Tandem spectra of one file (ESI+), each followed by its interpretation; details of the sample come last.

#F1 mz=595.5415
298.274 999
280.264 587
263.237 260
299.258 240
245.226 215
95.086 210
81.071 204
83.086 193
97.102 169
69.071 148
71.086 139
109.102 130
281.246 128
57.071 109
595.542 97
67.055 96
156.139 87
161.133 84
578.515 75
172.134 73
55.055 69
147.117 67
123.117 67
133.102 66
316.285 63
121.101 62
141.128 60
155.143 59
Best ion formula, uncertain: C36H71N2O4+. (p = 0.81). Collision energy 30.
Annotated peaks: 55.055: C4H7+; 57.071: C4H9+; 67.055: C5H7+; 69.071: C5H9+; 71.086: C5H11+; 81.071: C6H9+; 83.086: C6H11+; 95.086: C7H11+; 97.102: C7H13+; 109.102: C8H13+; 121.101: C9H13+; 123.117: C9H15+; 133.102: C10H13+; 141.128: C9H17O+; 147.117: C11H15+; 155.143: C10H19O+; 156.139: C9H18NO+; 161.133: C12H17+; 172.134: C9H18NO2+; 245.226: C18H29+; 263.237: C18H31O+; 280.264: C18H34NO+; 298.274: C18H36NO2+; 316.285: C18H38NO3+; 595.542: C36H71N2O4+ precursor

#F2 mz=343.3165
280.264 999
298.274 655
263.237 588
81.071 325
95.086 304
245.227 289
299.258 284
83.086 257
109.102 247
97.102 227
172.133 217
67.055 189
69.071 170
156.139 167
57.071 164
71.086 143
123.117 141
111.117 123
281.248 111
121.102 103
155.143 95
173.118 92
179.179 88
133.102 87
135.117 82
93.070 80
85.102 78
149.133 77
Low-mass fragments fit 135.117 C10H15+, 133.102 C10H13+, 123.117 C9H15+, 121.102 C9H13+, 111.117 C8H15+, 109.102 C8H13+, 97.102 C7H13+, 95.086 C7H11+, 93.070 C7H9+, 85.102 C6H13+, 83.086 C6H11+, 81.071 C6H9+, 71.086 C5H11+, 69.071 C5H9+. Collision energy 30.

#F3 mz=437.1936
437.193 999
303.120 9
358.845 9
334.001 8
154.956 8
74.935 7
Best ion formula, uncertain: C24H30NaO6+. Collision energy 30.

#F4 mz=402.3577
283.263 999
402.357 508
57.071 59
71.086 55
The ion is C23H48NO4+. Collision energy 30.

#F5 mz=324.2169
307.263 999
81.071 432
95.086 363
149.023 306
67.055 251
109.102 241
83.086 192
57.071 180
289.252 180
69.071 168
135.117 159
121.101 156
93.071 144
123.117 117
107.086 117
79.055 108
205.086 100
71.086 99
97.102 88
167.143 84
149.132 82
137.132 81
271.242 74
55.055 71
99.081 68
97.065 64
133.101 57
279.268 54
Best ion formula, uncertain: C18H30NO4+. (p = 0.80). Collision energy 30.
Annotated peaks: 55.055: C4H7+; 57.071: C4H9+; 67.055: C5H7+; 69.071: C5H9+; 71.086: C5H11+; 79.055: C6H7+; 81.071: C6H9+; 83.086: C6H11+; 93.071: C7H9+; 95.086: C7H11+; 97.065: C6H9O+; 97.102: C7H13+; 99.081: C6H11O+; 107.086: C8H11+; 109.102: C8H13+; 121.101: C9H13+; 123.117: C9H15+; 133.101: C10H13+; 135.117: C10H15+; 137.132: C10H17+; 149.023: C8H5O3+; 149.132: C11H17+; 167.143: C11H19O+

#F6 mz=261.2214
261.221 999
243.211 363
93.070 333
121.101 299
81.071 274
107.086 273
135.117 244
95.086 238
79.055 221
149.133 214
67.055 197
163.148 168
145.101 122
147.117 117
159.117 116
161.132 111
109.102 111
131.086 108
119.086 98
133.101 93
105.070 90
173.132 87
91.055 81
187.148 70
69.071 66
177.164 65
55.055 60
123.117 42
The ion is C18H29O+. (p = 1.00). Collision energy 30.
Annotated peaks: 55.055: C4H7+; 67.055: C5H7+; 69.071: C5H9+; 79.055: C6H7+; 81.071: C6H9+; 91.055: C7H7+; 93.070: C7H9+; 95.086: C7H11+; 105.070: C8H9+; 107.086: C8H11+; 109.102: C8H13+; 119.086: C9H11+; 121.101: C9H13+; 123.117: C9H15+; 131.086: C10H11+; 133.101: C10H13+; 135.117: C10H15+; 145.101: C11H13+; 147.117: C11H15+; 149.133: C11H17+; 159.117: C12H15+; 161.132: C12H17+; 163.148: C12H19+; 173.132: C13H17+; 177.164: C13H21+; 187.148: C14H19+; 261.221: C18H29O+ precursor

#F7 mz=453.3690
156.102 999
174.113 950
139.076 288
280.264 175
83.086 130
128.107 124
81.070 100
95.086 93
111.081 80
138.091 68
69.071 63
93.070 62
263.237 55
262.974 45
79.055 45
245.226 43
Best ion formula, uncertain: C26H49N2O4+. (p = 0.65). Collision energy 30.
Annotated peaks: 69.071: C5H9+; 79.055: C6H7+; 81.070: C6H9+; 83.086: C6H11+; 93.070: C7H9+; 95.086: C7H11+; 111.081: C7H11O+; 128.107: C7H14NO+; 138.091: C8H12NO+; 139.076: C8H11O2+; 156.102: C8H14NO2+; 174.113: C8H16NO3+; 263.237: C18H31O+; 280.264: C18H34NO+

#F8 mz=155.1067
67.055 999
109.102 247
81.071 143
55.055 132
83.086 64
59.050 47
C9H15O2+; most likely C9H14O2 as [M+H]+. No structure assigned. (p = 0.83). Collision energy 30.
Annotated peaks: 55.055: C4H7+; 59.050: C3H7O+; 67.055: C5H7+; 81.071: C6H9+; 83.086: C6H11+; 109.102: C8H13+

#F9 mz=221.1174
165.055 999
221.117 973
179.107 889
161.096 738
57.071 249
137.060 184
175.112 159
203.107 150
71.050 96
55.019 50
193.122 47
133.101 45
C13H17O3+; most likely C13H16O3 as [M+H]+. No structure assigned. (p = 0.79). Collision energy 30.
Annotated peaks: 55.019: C3H3O+; 57.071: C4H9+; 71.050: C4H7O+; 133.101: C10H13+; 137.060: C8H9O2+; 161.096: C11H13O+; 165.055: C9H9O3+; 175.112: C12H15O+; 179.107: C11H15O2+; 193.122: C12H17O2+; 203.107: C13H15O2+; 221.117: C13H17O3+ precursor

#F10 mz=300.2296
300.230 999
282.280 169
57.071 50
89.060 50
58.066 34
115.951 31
The ion is C18H31NNaO+. Another ion of the same compound would help confirm this. Collision energy 30.

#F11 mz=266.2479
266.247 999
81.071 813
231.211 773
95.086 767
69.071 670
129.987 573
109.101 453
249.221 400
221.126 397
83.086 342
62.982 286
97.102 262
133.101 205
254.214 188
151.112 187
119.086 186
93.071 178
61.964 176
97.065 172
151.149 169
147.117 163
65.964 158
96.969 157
Precursor loses H2O + NH3 to 231.211. Low-mass fragments fit 151.149 C11H19+, 151.112 C10H15O+, 109.101 C8H13+, 97.102 C7H13+, 97.065 C6H9O+, 95.086 C7H11+, 93.071 C7H9+, 83.086 C6H11+, 81.071 C6H9+, 69.071 C5H9+. Collision energy 30.

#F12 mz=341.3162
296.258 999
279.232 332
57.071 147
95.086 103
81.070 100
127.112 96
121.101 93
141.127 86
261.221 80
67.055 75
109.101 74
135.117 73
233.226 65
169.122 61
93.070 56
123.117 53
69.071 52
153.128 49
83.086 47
Precursor loses C2H7N to 296.258. Low-mass fragments fit 169.122 C10H17O2+, 135.117 C10H15+, 127.112 C8H15O+, 123.117 C9H15+, 121.101 C9H13+, 109.101 C8H13+, 95.086 C7H11+, 93.070 C7H9+, 81.070 C6H9+, 69.071 C5H9+, 67.055 C5H7+. Collision energy 30.

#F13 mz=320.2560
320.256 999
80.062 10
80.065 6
The ion is C18H35NNaO2+. Another ion of the same compound would help confirm this. (p = 0.98). Collision energy 30.

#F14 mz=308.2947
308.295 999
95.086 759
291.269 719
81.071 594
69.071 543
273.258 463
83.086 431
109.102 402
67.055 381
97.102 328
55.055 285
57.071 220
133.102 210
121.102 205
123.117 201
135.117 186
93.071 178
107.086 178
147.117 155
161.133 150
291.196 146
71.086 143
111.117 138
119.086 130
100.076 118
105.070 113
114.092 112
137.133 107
C20H38NO+; most likely C20H37NO as [M+H]+. No structure assigned. (p = 0.87). Collision energy 30.
Annotated peaks: 55.055: C4H7+; 57.071: C4H9+; 67.055: C5H7+; 69.071: C5H9+; 71.086: C5H11+; 81.071: C6H9+; 83.086: C6H11+; 93.071: C7H9+; 95.086: C7H11+; 97.102: C7H13+; 100.076: C5H10NO+; 105.070: C8H9+; 107.086: C8H11+; 109.102: C8H13+; 111.117: C8H15+; 114.092: C6H12NO+; 119.086: C9H11+; 121.102: C9H13+; 123.117: C9H15+; 133.102: C10H13+; 135.117: C10H15+; 137.133: C10H17+; 147.117: C11H15+; 161.133: C12H17+; 273.258: C20H33+; 291.269: C20H35O+; 308.295: C20H38NO+ precursor

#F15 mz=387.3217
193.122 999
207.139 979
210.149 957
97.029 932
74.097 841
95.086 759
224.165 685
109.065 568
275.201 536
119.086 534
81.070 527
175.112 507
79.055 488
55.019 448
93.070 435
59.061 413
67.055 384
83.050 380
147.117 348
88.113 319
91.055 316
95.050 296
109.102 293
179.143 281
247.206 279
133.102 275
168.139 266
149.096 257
Tentative formulas, best first: C21H43N2O4+ 0.54. If right, neutral C21H42N2O4, [M+H]+. Under C21H43N2O4+: fragment formulas: 210.149 C12H20NO2+, 207.139 C13H19O2+, 193.122 C12H17O2+, 179.143 C12H19O+, 175.112 C12H15O+, 168.139 C10H18NO+, 149.096 C10H13O+, 147.117 C11H15+, 133.102 C10H13+, 119.086 C9H11+, 109.102 C8H13+, 109.065 C7H9O+, 97.029 C5H5O2+, 95.086 C7H11+, 95.050 C6H7O+, 93.070 C7H9+, 91.055 C7H7+, 88.113 C5H14N+, 83.050 C5H7O+, 81.070 C6H9+, 79.055 C6H7+, 74.097 C4H12N+, 67.055 C5H7+, 59.061 C2H7N2+, 55.019 C3H3O+. Collision energy 30.

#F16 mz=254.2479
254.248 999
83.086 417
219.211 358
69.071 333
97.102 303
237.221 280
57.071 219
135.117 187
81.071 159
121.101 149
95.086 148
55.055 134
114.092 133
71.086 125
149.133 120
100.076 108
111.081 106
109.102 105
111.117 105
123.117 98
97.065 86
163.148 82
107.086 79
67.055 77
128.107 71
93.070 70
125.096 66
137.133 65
C16H32NO+; most likely C16H31NO as [M+H]+. No structure assigned. Class: Fatty Acyls. (p = 0.75). Collision energy 30.
Annotated peaks: 55.055: C4H7+; 57.071: C4H9+; 67.055: C5H7+; 69.071: C5H9+; 71.086: C5H11+; 81.071: C6H9+; 83.086: C6H11+; 93.070: C7H9+; 95.086: C7H11+; 97.065: C6H9O+; 97.102: C7H13+; 100.076: C5H10NO+; 107.086: C8H11+; 109.102: C8H13+; 111.081: C7H11O+; 111.117: C8H15+; 114.092: C6H12NO+; 121.101: C9H13+; 123.117: C9H15+; 125.096: C8H13O+; 128.107: C7H14NO+; 135.117: C10H15+; 137.133: C10H17+; 219.211: C16H27+; 237.221: C16H29O+; 254.248: C16H32NO+ precursor

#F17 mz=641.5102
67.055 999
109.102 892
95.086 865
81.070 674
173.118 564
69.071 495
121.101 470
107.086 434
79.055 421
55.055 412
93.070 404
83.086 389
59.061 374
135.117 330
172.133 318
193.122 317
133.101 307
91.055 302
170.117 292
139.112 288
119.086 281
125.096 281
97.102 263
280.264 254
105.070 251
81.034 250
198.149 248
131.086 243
Low-mass fragments fit 173.118 C9H17O3+, 133.101 C10H13+, 131.086 C10H11+, 125.096 C8H13O+, 121.101 C9H13+, 119.086 C9H11+, 109.102 C8H13+, 107.086 C8H11+, 105.070 C8H9+, 97.102 C7H13+, 95.086 C7H11+, 93.070 C7H9+, 91.055 C7H7+, 83.086 C6H11+, 81.070 C6H9+, 81.034 C5H5O+, 79.055 C6H7+, 69.071 C5H9+, 67.055 C5H7+, 59.061 C2H7N2+. Possible markers: 91.055 (benzyl or tropylium). Tentative formulas, best first: C36H69N2O7+ 0.42. Collision energy 30.

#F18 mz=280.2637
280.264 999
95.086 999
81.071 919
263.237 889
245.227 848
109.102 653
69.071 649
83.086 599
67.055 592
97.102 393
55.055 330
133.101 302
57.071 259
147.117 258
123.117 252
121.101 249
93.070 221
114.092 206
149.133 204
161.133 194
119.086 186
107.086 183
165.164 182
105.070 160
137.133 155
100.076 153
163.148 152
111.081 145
A weak lead: FA 18:2 amide, C18H33NO, [M+H]+. (p = 0.66). Collision energy 30.
Annotated peaks: 55.055: C4H7+; 57.071: C4H9+; 67.055: C5H7+; 69.071: C5H9+; 81.071: C6H9+; 83.086: C6H11+; 93.070: C7H9+; 95.086: C7H11+; 97.102: C7H13+; 100.076: C5H10NO+; 105.070: C8H9+; 107.086: C8H11+; 109.102: C8H13+; 111.081: C7H11O+; 114.092: C6H12NO+; 119.086: C9H11+; 121.101: C9H13+; 123.117: C9H15+; 133.101: C10H13+; 137.133: C10H17+; 147.117: C11H15+; 149.133: C11H17+; 163.148: C12H19+; 165.164: C12H21+; 245.227: C18H29+; 263.237: C18H31O+; 280.264: C18H34NO+ precursor

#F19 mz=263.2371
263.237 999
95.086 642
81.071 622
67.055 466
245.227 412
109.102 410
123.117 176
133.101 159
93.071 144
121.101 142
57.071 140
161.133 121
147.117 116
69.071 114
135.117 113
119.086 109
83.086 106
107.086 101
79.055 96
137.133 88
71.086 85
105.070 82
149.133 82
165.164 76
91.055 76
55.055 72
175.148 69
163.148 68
The ion is C18H31O+. (p = 1.00). Collision energy 30.
Annotated peaks: 55.055: C4H7+; 57.071: C4H9+; 67.055: C5H7+; 69.071: C5H9+; 71.086: C5H11+; 79.055: C6H7+; 81.071: C6H9+; 83.086: C6H11+; 91.055: C7H7+; 93.071: C7H9+; 95.086: C7H11+; 105.070: C8H9+; 107.086: C8H11+; 109.102: C8H13+; 119.086: C9H11+; 121.101: C9H13+; 123.117: C9H15+; 133.101: C10H13+; 135.117: C10H15+; 137.133: C10H17+; 147.117: C11H15+; 149.133: C11H17+; 161.133: C12H17+; 163.148: C12H19+; 165.164: C12H21+; 175.148: C13H19+; 245.227: C18H29+; 263.237: C18H31O+ precursor
